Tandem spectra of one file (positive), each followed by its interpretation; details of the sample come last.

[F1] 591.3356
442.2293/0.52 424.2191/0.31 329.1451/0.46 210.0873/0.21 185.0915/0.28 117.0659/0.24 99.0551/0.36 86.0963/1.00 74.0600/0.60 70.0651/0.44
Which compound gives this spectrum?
Best ion formula, uncertain: C25H47N6O10+. Another ion of the same compound would help confirm this. (p = 0.56). RT = 4.1 min.
Peak assignments: m/z 70.0651 C4H8N+; m/z 74.0600 C3H8NO+; m/z 86.0963 C5H12N+; m/z 99.0551 C4H7N2O+; m/z 117.0659 C4H9N2O2+; m/z 185.0915 C8H13N2O3+; m/z 210.0873 C9H12N3O3+; m/z 424.2191 C21H32N2O7+•; m/z 442.2293 C19H32N5O7+

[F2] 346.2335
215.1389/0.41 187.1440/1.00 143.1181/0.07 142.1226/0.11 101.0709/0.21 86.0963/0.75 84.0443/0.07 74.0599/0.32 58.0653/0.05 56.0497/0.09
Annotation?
[M+H]+ of C16H31N3O5; a weak lead is Thr-Leu-Ile, CCC(C)C(NC(=O)C(CC(C)C)NC(=O)C(N)C(C)O)C(=O)O or something close to it. Class: Polypeptides. (p = 0.52). RT = 4.1 min.
Peak assignments: m/z 56.0497 C3H6N+; m/z 58.0653 C3H8N+; m/z 74.0599 C3H8NO+; m/z 84.0443 C4H6NO+; m/z 86.0963 C5H12N+; m/z 101.0709 C4H9N2O+; m/z 142.1226 C8H16NO+; m/z 143.1181 C7H15N2O+; m/z 187.1440 C9H19N2O2+; m/z 215.1389 C10H19N2O3+
Possible structures for C16H31N3O5 [M+H]+ (probability): Thr-Ile-Ile, CCC(C)C(NC(=O)C(NC(=O)C(N)C(C)O)C(C)CC)C(=O)O 0.13; Thr-Ile-Leu, CCC(C)C(NC(=O)C(N)C(C)O)C(=O)NC(CC(C)C)C(=O)O 0.07; Thr-Leu-Ile, CCC(C)C(NC(=O)C(CC(C)C)NC(=O)C(N)C(C)O)C(=O)O 0.05; something else 0.75

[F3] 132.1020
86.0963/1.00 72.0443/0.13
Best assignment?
[M+H]+ of C6H13NO2; a weak lead is Isoleucine, CCC(C)C(N)C(=O)O or something close to it. Class: Carboxylic acids and derivatives. (p = 0.52). RT = 4.1 min.
Peak assignments: m/z 72.0443 C3H6NO+; m/z 86.0963 C5H12N+
Possible structures for C6H13NO2 [M+H]+ (probability): Isoleucine, CCC(C)C(N)C(=O)O 0.52; Leucine, CC(C)CC(N)C(=O)O 0.09; Norleucine, CCCCC(N)C(=O)O 0.03; something else 0.36

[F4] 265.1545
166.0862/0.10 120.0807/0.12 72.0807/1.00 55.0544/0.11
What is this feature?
[M+H]+ of C14H20N2O3; probably Valylphenylalanine, CC(C)C(N)C(=O)NC(Cc1ccccc1)C(=O)O or a near isomer. Class: Carboxylic acids and derivatives. (p = 0.77). RT = 4.1 min.
Peak assignments: m/z 55.0544 C4H7+; m/z 72.0807 C4H10N+; m/z 120.0807 C8H10N+; m/z 166.0862 C9H12NO2+
Possible structures for C14H20N2O3 [M+H]+ (probability): Valylphenylalanine, CC(C)C(N)C(=O)NC(Cc1ccccc1)C(=O)O 0.77; something else 0.23

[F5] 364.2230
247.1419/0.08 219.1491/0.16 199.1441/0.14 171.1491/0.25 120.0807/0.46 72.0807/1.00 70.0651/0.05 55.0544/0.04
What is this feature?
[M+H]+ of C19H29N3O4; probably Val-Val-Phe, CC(C)C(N)C(=O)NC(C(=O)NC(Cc1ccccc1)C(=O)O)C(C)C or a near isomer. Class: Polypeptides. (p = 0.74). RT = 4.1 min.
Peak assignments: m/z 55.0544 C4H7+; m/z 70.0651 C4H8N+; m/z 72.0807 C4H10N+; m/z 120.0807 C8H10N+; m/z 171.1491 C9H19N2O+; m/z 199.1441 C10H19N2O2+; m/z 219.1491 C13H19N2O+
Possible structures for C19H29N3O4 [M+H]+ (probability): Val-Val-Phe, CC(C)C(N)C(=O)NC(C(=O)NC(Cc1ccccc1)C(=O)O)C(C)C 0.74; something else 0.26

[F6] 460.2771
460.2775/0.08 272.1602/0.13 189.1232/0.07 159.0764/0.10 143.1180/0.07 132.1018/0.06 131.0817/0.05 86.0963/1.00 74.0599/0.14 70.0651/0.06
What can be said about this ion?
Best ion formula, uncertain: C20H38N5O7+. (p = 0.81). RT = 4.2 min.
Peak assignments: m/z 70.0651 C4H8N+; m/z 74.0599 C3H8NO+; m/z 86.0963 C5H12N+; m/z 131.0817 C5H11N2O2+; m/z 132.1018 C6H14NO2+; m/z 143.1180 C7H15N2O+; m/z 159.0764 C6H11N2O3+; m/z 189.1232 C8H17N2O3+; m/z 272.1602 C12H22N3O4+; m/z 460.2775 precursor

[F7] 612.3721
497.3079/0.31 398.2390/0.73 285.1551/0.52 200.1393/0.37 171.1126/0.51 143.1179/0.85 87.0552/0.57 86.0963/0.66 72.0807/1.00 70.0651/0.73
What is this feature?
Ion C28H50N7O8+, likely [M+H]+ of C28H49N7O8; structure open. Class: Carboxylic acids and derivatives. (p = 0.89). RT = 4.2 min.
Peak assignments: m/z 70.0651 C4H8N+; m/z 72.0807 C4H10N+; m/z 86.0963 C5H12N+; m/z 87.0552 C3H7N2O+; m/z 143.1179 C7H15N2O+; m/z 171.1126 C8H15N2O2+; m/z 200.1393 C9H18N3O2+; m/z 398.2390 C18H32N5O5+; m/z 497.3079 C23H41N6O6+

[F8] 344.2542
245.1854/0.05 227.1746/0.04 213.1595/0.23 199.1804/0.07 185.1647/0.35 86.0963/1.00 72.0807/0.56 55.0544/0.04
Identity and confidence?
[M+H]+ of C17H33N3O4; a weak lead is Val-Leu-Ile, CCC(C)C(NC(=O)C(CC(C)C)NC(=O)C(N)C(C)C)C(=O)O or something close to it. Class: Polypeptides. (p = 0.52). RT = 4.2 min.
Peak assignments: m/z 55.0544 C4H7+; m/z 72.0807 C4H10N+; m/z 86.0963 C5H12N+; m/z 185.1647 C10H21N2O+; m/z 199.1804 C11H23N2O+; m/z 213.1595 C11H21N2O2+; m/z 227.1746 C12H23N2O2+; m/z 245.1854 C12H25N2O3+
Possible structures for C17H33N3O4 [M+H]+ (probability): Val-Ile-Ile, CCC(C)C(NC(=O)C(NC(=O)C(N)C(C)C)C(C)CC)C(=O)O 0.06; Val-Ile-Leu, CCC(C)C(NC(=O)C(N)C(C)C)C(=O)NC(CC(C)C)C(=O)O 0.04; Val-Leu-Ile, CCC(C)C(NC(=O)C(CC(C)C)NC(=O)C(N)C(C)C)C(=O)O 0.03; something else 0.87

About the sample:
Organism or sample type: Mus musculus
Instrument: Q Exactive
Preparation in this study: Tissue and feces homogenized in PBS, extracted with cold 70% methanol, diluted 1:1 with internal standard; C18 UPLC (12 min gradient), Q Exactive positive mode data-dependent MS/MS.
Material: feces
Genotype: heterozygous Baat knockout
Extract: 70% methanol
Title: BAAT knockout mouse metabolome
Accession: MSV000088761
